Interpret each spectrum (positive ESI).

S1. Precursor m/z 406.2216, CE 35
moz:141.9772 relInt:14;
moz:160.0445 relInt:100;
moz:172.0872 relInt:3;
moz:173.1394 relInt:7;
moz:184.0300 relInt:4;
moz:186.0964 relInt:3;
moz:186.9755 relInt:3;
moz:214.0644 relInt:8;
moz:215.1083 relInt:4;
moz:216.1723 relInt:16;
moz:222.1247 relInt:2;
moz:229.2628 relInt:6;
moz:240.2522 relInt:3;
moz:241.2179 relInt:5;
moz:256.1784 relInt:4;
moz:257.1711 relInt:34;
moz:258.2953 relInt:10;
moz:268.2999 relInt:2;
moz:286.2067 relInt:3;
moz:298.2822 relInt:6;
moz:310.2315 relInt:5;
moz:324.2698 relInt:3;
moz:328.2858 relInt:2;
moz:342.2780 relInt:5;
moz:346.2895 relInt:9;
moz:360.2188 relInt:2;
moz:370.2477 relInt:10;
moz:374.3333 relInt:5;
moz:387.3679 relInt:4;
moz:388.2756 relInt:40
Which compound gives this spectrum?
Best ion formula, uncertain: C22H32NO6+. This scan alone may not settle the call. Much of the strong signal is not assigned to this ion. tR 3781 s.

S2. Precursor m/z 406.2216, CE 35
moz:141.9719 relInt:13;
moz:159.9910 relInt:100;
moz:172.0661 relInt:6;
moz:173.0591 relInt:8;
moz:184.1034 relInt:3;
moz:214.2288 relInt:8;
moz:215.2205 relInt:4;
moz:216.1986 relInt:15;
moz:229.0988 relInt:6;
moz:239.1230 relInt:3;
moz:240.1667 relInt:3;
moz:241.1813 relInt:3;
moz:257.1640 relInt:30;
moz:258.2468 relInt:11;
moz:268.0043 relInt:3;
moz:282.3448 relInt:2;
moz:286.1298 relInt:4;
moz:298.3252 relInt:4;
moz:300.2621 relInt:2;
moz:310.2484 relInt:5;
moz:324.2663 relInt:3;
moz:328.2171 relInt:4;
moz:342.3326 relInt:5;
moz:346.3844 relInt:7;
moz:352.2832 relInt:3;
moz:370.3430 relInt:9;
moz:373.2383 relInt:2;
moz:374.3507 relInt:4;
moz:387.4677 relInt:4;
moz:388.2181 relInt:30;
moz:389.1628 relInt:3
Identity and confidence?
Best ion formula, uncertain: C22H32NO6+. This scan alone may not settle the call. Much of the strong signal is not assigned to this ion. tR 3783 s.

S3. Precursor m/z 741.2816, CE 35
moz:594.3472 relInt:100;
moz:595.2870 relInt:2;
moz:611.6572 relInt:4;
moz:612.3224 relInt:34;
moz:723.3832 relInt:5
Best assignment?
Ranked ion formulas (unconfirmed): C44H46KO8+ 0.11. tR 3800 s.

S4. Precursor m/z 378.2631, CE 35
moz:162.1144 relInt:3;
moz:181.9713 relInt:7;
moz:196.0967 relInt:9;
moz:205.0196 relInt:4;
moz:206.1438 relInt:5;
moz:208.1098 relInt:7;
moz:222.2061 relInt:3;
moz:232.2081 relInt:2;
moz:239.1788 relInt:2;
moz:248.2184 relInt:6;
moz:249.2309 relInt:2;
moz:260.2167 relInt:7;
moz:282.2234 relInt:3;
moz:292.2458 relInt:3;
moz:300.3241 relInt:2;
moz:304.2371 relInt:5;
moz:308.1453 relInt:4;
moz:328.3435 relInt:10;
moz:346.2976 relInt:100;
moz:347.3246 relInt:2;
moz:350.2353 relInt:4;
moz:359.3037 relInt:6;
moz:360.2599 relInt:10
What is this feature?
Best ion formula, uncertain: C22H36NO4+. Much of the strong signal is not assigned to this ion. tR 3816 s.

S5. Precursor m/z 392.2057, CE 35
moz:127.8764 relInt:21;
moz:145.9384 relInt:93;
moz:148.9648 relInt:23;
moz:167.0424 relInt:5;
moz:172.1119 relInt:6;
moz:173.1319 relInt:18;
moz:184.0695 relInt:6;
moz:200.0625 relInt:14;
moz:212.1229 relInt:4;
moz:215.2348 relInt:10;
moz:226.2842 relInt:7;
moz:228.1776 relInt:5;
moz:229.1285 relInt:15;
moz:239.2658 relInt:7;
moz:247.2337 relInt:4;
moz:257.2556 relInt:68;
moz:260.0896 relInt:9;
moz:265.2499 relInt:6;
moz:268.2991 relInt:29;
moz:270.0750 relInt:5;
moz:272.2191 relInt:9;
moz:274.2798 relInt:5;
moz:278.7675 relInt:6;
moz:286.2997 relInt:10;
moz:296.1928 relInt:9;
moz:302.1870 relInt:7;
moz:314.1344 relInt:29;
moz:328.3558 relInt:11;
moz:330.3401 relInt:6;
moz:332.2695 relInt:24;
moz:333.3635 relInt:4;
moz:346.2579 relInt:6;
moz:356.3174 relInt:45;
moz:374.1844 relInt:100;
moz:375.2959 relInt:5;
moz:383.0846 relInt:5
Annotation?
By mass alone: 173.1319 C13H17+, 172.1119 C12H14N+. tR 3823 s.

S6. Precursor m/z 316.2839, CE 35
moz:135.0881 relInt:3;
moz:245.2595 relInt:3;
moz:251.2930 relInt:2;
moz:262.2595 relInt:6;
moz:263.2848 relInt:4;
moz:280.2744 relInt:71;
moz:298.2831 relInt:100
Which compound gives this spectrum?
Best ion formula, uncertain: C18H38NO3+. This scan alone may not settle the call. Much of the strong signal is not assigned to this ion. tR 3832 s.

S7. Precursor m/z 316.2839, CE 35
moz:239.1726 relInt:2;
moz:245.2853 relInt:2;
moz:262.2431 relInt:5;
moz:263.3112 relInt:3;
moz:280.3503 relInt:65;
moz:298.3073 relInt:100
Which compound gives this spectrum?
Best ion formula, uncertain: C18H38NO3+. This scan alone may not settle the call. Much of the strong signal is not assigned to this ion. tR 3836 s.

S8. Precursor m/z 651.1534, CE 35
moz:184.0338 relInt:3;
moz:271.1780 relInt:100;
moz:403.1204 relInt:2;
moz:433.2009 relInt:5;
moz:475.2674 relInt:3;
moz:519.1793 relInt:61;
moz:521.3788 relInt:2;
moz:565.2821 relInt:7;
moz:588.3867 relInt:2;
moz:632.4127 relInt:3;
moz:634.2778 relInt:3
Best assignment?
Ion formula C29H31O17+; adduct and structure open. This scan alone may not settle the call. Much of the strong signal is not assigned to this ion. tR 3837 s.

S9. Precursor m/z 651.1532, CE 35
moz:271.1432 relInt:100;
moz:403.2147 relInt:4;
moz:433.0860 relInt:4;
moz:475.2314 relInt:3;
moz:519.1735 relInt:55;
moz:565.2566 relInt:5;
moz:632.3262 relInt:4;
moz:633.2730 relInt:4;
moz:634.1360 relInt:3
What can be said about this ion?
Ion formula C29H31O17+; adduct and structure open. This scan alone may not settle the call. Much of the strong signal is not assigned to this ion. tR 3839 s.

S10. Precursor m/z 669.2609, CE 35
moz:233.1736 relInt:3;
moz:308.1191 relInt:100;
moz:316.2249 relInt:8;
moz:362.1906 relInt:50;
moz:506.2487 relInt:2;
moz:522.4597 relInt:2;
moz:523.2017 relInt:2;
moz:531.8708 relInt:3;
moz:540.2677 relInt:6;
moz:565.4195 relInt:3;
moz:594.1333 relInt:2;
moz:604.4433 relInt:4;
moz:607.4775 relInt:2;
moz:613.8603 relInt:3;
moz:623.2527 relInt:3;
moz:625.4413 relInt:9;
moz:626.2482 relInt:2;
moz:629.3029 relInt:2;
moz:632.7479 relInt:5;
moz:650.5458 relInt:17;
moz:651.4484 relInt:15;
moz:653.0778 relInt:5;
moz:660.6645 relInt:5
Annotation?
Ranked ion formulas (unconfirmed): C29H41N4O14+ 0.18; C41H37N2O7+ 0.09. tR 3843 s.

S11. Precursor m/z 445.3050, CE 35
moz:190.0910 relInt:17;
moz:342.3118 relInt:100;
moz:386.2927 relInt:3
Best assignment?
Ranked ion formulas (unconfirmed): C22H47NaO5P+ 0.08. tR 3865 s.

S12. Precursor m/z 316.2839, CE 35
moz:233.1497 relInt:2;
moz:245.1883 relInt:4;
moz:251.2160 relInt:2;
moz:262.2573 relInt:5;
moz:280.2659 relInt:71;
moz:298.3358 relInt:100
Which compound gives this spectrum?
Best ion formula, uncertain: C18H38NO3+. This scan alone may not settle the call. Much of the strong signal is not assigned to this ion. tR 3873 s.

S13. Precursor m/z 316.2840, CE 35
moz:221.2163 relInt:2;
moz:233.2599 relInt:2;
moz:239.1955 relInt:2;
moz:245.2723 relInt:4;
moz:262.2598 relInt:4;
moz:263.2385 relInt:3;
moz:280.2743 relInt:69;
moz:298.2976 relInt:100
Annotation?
Best ion formula, uncertain: C18H38NO3+. This scan alone may not settle the call. Much of the strong signal is not assigned to this ion. tR 3874 s.

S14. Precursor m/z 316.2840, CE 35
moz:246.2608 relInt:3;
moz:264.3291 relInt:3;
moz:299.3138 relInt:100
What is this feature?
Best ion formula, uncertain: C18H38NO3+. Much of the strong signal is not assigned to this ion. tR 3883 s.

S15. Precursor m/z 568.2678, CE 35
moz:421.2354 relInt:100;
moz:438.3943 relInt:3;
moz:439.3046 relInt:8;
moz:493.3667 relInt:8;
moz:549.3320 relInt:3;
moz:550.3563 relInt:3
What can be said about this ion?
Ranked ion formulas (unconfirmed): C27H42N3O8S+ 0.12. tR 3900 s.

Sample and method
Listed for the study as a whole: Petroselinum crispum, blank sample
MS platform: LTQ-FT (Thermo Fisher Scientific)
Run details: tissue: root; treatment: cultivation shelf grown; organism: Petroselinum crispum
Study: LC-MS analysis of parsley
Accession: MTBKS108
